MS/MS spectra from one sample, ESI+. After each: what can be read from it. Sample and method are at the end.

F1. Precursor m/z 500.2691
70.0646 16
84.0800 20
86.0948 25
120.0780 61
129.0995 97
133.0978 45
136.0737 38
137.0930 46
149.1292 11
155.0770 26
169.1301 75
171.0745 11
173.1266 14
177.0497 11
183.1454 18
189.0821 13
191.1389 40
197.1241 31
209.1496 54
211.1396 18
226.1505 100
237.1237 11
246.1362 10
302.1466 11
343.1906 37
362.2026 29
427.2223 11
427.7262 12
Small ions: 86.0948 C5H12N+, 84.0800 C5H10N+, 70.0646 C4H8N+. RT = 3.4 min

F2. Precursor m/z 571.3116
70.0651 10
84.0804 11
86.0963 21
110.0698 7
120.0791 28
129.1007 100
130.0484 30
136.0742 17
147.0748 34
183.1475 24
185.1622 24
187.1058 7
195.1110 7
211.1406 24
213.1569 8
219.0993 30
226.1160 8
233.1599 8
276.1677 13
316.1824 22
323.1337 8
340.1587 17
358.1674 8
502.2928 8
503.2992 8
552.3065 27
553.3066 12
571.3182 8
Small ions: 147.0748 C5H11N2O3+, 86.0963 C5H12N+, 84.0804 C5H10N+, 70.0651 C4H8N+. RT = 3.4 min

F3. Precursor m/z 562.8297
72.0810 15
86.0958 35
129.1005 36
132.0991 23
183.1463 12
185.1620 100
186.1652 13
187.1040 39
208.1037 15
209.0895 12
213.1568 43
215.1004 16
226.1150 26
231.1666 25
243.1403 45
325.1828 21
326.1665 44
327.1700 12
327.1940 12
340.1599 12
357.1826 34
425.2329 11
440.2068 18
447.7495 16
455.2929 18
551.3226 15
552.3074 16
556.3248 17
Small ions: 86.0958 C5H12N+, 72.0810 C4H10N+. RT = 3.7 min

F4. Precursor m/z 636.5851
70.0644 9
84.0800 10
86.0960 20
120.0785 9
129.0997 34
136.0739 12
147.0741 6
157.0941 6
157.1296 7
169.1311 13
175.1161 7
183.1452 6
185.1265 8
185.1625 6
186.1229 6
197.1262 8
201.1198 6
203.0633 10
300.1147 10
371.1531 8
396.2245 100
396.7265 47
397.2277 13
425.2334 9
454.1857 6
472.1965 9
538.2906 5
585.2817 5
Small ions: 86.0960 C5H12N+, 84.0800 C5H10N+, 70.0644 C4H8N+. RT = 3.6 min

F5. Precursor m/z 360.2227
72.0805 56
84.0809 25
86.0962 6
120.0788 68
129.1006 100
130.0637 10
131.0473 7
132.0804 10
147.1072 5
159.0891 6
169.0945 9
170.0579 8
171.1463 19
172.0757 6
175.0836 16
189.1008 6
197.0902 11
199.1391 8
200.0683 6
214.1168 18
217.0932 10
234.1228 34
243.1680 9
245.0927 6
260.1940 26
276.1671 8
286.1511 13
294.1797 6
Small ions: 86.0962 C5H12N+, 84.0809 C5H10N+, 72.0805 C4H10N+. RT = 3.4 min

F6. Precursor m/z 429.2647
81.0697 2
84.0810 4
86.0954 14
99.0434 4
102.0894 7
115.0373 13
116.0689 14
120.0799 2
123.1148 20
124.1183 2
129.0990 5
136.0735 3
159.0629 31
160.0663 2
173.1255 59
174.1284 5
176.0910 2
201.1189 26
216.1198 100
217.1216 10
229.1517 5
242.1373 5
Small ions: 116.0689 C5H10NO2+, 86.0954 C5H12N+. RT = 3.4 min

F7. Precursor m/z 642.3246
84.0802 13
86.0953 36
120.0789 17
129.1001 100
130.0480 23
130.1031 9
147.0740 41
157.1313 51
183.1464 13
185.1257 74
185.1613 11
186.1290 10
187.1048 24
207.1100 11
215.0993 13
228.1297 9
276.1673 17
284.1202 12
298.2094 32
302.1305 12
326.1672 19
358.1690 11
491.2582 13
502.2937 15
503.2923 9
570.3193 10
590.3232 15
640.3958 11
Small ions: 86.0953 C5H12N+, 84.0802 C5H10N+. RT = 3.7 min

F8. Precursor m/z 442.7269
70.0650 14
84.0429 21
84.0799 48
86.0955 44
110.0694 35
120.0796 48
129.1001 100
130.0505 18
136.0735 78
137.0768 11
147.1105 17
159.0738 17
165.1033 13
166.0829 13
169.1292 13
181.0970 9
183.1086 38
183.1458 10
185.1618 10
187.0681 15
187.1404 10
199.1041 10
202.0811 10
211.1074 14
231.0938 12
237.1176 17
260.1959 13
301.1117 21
Small ions: 86.0955 C5H12N+, 84.0799 C5H10N+, 70.0650 C4H8N+. RT = 3.4 min

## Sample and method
Organism: Solanum tuberosum
Mass spectrometer: maXis
Preparation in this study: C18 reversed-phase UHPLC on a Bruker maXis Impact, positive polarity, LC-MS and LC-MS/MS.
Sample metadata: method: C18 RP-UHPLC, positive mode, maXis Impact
Data set: Food potato 2018
Keywords: Food, potato
